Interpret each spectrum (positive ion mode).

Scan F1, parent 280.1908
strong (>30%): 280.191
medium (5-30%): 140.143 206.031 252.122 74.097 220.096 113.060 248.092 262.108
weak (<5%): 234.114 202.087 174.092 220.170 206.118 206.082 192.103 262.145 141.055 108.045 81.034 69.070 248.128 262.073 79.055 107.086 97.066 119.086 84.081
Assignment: C16H26NO3+; most likely C16H25NO3 as [M+H]+. No structure assigned. RT = 215 s

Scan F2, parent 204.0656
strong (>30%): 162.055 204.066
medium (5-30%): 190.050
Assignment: C11H10NO3+; most likely C11H9NO3 as [M+H]+. No structure assigned. (p = 0.73). RT = 217 s.
Peak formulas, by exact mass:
- m/z 204.066 C11H10NO3+ (precursor)
- m/z 190.050 C10H8NO3+ loss of CH2
- m/z 162.055 C9H8NO2+ loss of C2H2O

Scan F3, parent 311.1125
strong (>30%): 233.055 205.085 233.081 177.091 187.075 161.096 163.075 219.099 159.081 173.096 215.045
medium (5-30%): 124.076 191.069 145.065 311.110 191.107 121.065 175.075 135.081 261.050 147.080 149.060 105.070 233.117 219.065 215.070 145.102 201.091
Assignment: Tentative composition C15H19O7+. (p = 0.81). RT = 223 s.
Peak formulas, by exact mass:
- m/z 311.110 C15H19O7+ (precursor)
- m/z 233.117 C14H17O3+ loss of CH2O4
- m/z 233.081 C13H13O4+ loss of C2H6O3
- m/z 219.065 C12H11O4+ loss of C3H8O3
- m/z 215.070 C13H11O3+ loss of C2H8O4
- m/z 201.091 C13H13O2+
- m/z 191.107 C12H15O2+
- m/z 187.075 C12H11O2+
- m/z 177.091 C11H13O2+
- m/z 175.075 C11H11O2+
- m/z 173.096 C12H13O+
- m/z 163.075 C10H11O2+
- m/z 161.096 C11H13O+
- m/z 159.081 C11H11O+
- m/z 149.060 C9H9O2+
- m/z 147.080 C10H11O+
- m/z 145.102 C11H13+
- m/z 145.065 C10H9O+
- m/z 135.081 C9H11O+
- m/z 121.065 C8H9O+
- m/z 105.070 C8H9+

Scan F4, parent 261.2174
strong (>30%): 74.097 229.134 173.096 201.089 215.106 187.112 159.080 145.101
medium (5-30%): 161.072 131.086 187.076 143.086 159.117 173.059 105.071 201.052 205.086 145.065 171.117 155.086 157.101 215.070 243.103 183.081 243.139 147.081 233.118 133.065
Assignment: No formula scored well. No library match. RT = 227 s

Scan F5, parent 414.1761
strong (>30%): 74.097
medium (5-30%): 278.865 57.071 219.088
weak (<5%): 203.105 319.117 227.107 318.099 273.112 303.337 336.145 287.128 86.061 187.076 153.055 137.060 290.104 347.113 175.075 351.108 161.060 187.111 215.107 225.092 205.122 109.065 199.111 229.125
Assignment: Tentative composition C19H28NO9+. (p = 0.57). RT = 229 s.
Candidates, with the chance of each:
- Hirsutolide, CC(=O)OCC1=C2C(=CC3(C)CCC(O)(O3)C(C)(O)CC2OC(C)=O)OC1=O as [M+NH4]+: 0.10
- CCN(CC)Cc1c(O)c(OC)c(O)c2c1C(=O)OC1C2OC(CO)C(O)C1O as [M+H]+: 0.06
- other: 0.84
Peak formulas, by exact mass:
- m/z 227.107 C15H15O2+
- m/z 74.097 C4H12N+
- m/z 57.071 C4H9+

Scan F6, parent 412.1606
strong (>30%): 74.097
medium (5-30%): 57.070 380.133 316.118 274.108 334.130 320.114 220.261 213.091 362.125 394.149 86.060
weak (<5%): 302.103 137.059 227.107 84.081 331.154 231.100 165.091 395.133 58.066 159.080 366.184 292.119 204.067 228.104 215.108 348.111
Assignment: Tentative composition C19H26NO9+. (p = 0.80). RT = 230 s.
Peak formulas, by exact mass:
- m/z 362.125 C18H20NO7+ loss of CH6O2
- m/z 334.130 C17H20NO6+ loss of C2H6O3
- m/z 320.114 C16H18NO6+ loss of C3H8O3
- m/z 316.118 C17H18NO5+ loss of C2H8O4
- m/z 302.103 C16H16NO5+
- m/z 274.108 C15H16NO4+
- m/z 227.107 C15H15O2+
- m/z 213.091 C14H13O2+
- m/z 137.059 C8H9O2+
- m/z 86.060 C4H8NO+
- m/z 84.081 C5H10N+
- m/z 74.097 C4H12N+
- m/z 57.070 C4H9+

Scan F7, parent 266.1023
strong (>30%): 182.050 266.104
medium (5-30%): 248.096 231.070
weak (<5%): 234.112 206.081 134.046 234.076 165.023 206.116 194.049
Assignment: Tentative composition C13H16NO5+. This spectrum alone may not be enough to confirm it. Much of the strong signal is not assigned to this ion. RT = 232 s

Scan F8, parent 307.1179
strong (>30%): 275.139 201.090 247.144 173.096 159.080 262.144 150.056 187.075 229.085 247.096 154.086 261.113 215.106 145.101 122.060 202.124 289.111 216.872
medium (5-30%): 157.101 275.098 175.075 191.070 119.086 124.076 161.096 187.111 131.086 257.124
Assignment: Mass differences fit CH2O2 to 261.113, C5H8O4 to 175.075, C6H8O6 to 131.086. Small ions: 173.096 C12H13O+, 159.080 C11H11O+, 154.086 C8H12NO2+, 145.101 C11H13+, 131.086 C10H11+, 124.076 C7H10NO+, 122.060 C7H8NO+, 119.086 C9H11+. No formula scored well. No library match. RT = 234 s

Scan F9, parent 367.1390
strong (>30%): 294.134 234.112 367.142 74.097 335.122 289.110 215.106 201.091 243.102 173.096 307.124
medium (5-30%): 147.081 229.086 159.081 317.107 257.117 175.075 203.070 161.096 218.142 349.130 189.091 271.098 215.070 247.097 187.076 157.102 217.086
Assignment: Mass differences fit C6H12O6 to 187.076. Small ions: 157.102 C12H13+. No formula scored well. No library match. RT = 239 s

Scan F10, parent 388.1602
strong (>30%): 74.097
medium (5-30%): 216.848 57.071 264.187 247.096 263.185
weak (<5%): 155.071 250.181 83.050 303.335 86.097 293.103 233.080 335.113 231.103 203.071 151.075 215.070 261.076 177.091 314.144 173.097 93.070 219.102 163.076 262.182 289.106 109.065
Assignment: Tentative composition C17H26NO9+. Another ion of the same compound would help confirm this. (p = 0.78). RT = 242 s.
Peak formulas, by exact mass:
- m/z 293.103 C15H17O6+ loss of C2H9NO3
- m/z 155.071 C8H11O3+
- m/z 86.097 C5H12N+
- m/z 83.050 C5H7O+
- m/z 74.097 C4H12N+
- m/z 57.071 C4H9+

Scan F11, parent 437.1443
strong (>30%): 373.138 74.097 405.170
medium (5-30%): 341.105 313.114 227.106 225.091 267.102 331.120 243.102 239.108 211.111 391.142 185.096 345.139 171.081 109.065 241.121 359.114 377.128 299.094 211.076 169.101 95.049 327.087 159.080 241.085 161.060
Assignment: Small ions: 169.101 C13H13+, 109.065 C7H9O+, 95.049 C6H7O+, 74.097 C4H12N+. No formula scored well. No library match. RT = 245 s

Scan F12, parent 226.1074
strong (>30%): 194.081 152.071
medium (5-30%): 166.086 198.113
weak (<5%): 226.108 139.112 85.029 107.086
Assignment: C11H16NO4+; most likely C11H15NO4 as [M+H]+. No structure assigned. (p = 0.90). RT = 251 s.
Peak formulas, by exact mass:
- m/z 226.108 C11H16NO4+ (precursor)
- m/z 198.113 C10H16NO3+ loss of CO
- m/z 194.081 C10H12NO3+ loss of CH4O
- m/z 166.086 C9H12NO2+ loss of C2H4O2
- m/z 152.071 C8H10NO2+ loss of C3H6O2
- m/z 139.112 C9H15O+ loss of C2HNO3

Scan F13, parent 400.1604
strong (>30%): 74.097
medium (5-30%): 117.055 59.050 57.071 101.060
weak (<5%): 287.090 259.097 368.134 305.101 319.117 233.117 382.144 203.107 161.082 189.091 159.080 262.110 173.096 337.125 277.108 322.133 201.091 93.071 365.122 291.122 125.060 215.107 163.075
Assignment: Tentative composition C18H26NO9+. (p = 0.82). RT = 253 s.
Peak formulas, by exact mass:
- m/z 368.134 C17H22NO8+ loss of CH4O
- m/z 259.097 C15H15O4+
- m/z 233.117 C14H17O3+
- m/z 203.107 C13H15O2+
- m/z 161.082 C7H13O4+
- m/z 117.055 C5H9O3+
- m/z 101.060 C5H9O2+
- m/z 59.050 C3H7O+
- m/z 57.071 C4H9+

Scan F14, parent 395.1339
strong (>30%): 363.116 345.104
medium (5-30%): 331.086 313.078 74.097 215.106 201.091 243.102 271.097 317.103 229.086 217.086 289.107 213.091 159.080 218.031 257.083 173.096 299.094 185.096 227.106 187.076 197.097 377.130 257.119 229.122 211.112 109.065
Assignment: Tentative composition C19H23O9+. Another ion of the same compound would help confirm this. (p = 0.76). RT = 253 s.
Peak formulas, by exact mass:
- m/z 317.103 C17H17O6+ loss of C2H6O3
- m/z 289.107 C16H17O5+
- m/z 271.097 C16H15O4+
- m/z 257.119 C16H17O3+
- m/z 243.102 C15H15O3+
- m/z 229.122 C15H17O2+
- m/z 229.086 C14H13O3+
- m/z 227.106 C15H15O2+
- m/z 217.086 C13H13O3+
- m/z 213.091 C14H13O2+
- m/z 211.112 C15H15O+
- m/z 201.091 C13H13O2+
- m/z 197.097 C14H13O+
- m/z 187.076 C12H11O2+
- m/z 185.096 C13H13O+
- m/z 173.096 C12H13O+
- m/z 159.080 C11H11O+
- m/z 109.065 C7H9O+

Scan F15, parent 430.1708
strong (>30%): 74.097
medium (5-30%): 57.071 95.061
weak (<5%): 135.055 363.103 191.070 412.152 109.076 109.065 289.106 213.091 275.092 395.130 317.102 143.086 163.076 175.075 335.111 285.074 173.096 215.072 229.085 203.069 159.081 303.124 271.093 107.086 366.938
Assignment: Tentative composition C19H28NO10+. Another ion of the same compound would help confirm this. (p = 0.56). RT = 260 s.
Peak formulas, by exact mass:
- m/z 57.071 C4H9+

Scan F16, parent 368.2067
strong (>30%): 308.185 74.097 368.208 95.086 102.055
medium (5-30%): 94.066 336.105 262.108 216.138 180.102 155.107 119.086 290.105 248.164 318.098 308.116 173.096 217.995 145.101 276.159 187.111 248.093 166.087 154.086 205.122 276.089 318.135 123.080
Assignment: C19H30NO6+; most likely C19H29NO6 as [M+H]+. No structure assigned. (p = 0.90). RT = 261 s.
Peak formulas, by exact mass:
- m/z 368.208 C19H30NO6+ (precursor)
- m/z 308.185 C17H26NO4+ loss of C2H4O2
- m/z 276.159 C16H22NO3+ loss of C3H8O3
- m/z 248.164 C15H22NO2+
- m/z 216.138 C14H18NO+
- m/z 205.122 C13H17O2+
- m/z 187.111 C13H15O+
- m/z 180.102 C10H14NO2+
- m/z 173.096 C12H13O+
- m/z 166.087 C9H12NO2+
- m/z 155.107 C9H15O2+
- m/z 154.086 C8H12NO2+
- m/z 145.101 C11H13+
- m/z 123.080 C8H11O+
- m/z 119.086 C9H11+
- m/z 102.055 C4H8NO2+
- m/z 95.086 C7H11+
- m/z 94.066 C6H8N+
- m/z 74.097 C4H12N+

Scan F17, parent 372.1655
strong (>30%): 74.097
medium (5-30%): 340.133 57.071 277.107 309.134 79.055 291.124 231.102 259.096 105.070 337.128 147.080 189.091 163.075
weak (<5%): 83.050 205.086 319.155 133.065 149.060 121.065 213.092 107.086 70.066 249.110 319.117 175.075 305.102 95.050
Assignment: Tentative composition C17H26NO8+. (p = 0.59). RT = 261 s.
Peak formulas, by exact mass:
- m/z 337.128 C17H21O7+ loss of H2O + NH3
- m/z 309.134 C16H21O6+ loss of CH5NO2
- m/z 291.124 C16H19O5+ loss of CH7NO3
- m/z 277.107 C15H17O5+ loss of C2H9NO3
- m/z 259.096 C15H15O4+
- m/z 231.102 C14H15O3+
- m/z 205.086 C12H13O3+
- m/z 189.091 C12H13O2+
- m/z 149.060 C9H9O2+
- m/z 147.080 C10H11O+
- m/z 133.065 C9H9O+
- m/z 121.065 C8H9O+
- m/z 107.086 C8H11+
- m/z 105.070 C8H9+
- m/z 83.050 C5H7O+
- m/z 79.055 C6H7+
- m/z 74.097 C4H12N+
- m/z 57.071 C4H9+

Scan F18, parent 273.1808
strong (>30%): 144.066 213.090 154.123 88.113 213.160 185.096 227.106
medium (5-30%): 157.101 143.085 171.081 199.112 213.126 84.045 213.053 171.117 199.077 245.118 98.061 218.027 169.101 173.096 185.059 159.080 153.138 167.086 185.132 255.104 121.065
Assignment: C13H25N2O4+; most likely C13H24N2O4 as [M+H]+. No structure assigned. Likely class: Carboxylic acids and derivatives. A better scan would help confirm this. (p = 0.92). RT = 270 s.
Peak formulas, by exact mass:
- m/z 213.160 C11H21N2O2+ loss of C2H4O2
- m/z 173.096 C12H13O+
- m/z 159.080 C11H11O+
- m/z 157.101 C12H13+
- m/z 154.123 C9H16NO+
- m/z 153.138 C9H17N2+
- m/z 144.066 C6H10NO3+
- m/z 143.085 C11H11+
- m/z 121.065 C8H9O+
- m/z 98.061 C5H8NO+
- m/z 88.113 C5H14N+
- m/z 84.045 C4H6NO+

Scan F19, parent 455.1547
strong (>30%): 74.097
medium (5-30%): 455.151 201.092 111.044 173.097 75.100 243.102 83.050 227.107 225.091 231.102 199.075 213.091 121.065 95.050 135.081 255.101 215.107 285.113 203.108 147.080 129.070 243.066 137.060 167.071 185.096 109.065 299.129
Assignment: Small ions: 167.071 C9H11O3+, 147.080 C10H11O+, 137.060 C8H9O2+, 135.081 C9H11O+, 129.070 C10H9+, 121.065 C8H9O+, 111.044 C6H7O2+, 109.065 C7H9O+, 83.050 C5H7O+. No formula scored well. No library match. RT = 272 s

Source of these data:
Source given for the study: environmental samples
MS platform: Q Exactive HF
Preparation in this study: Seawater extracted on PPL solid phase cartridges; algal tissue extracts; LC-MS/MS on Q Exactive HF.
Extract: PPL solid phase extraction
Material: seawater dissolved organic matter
Setting: kelp forest site 1
Water position: Mid_water
Dataset: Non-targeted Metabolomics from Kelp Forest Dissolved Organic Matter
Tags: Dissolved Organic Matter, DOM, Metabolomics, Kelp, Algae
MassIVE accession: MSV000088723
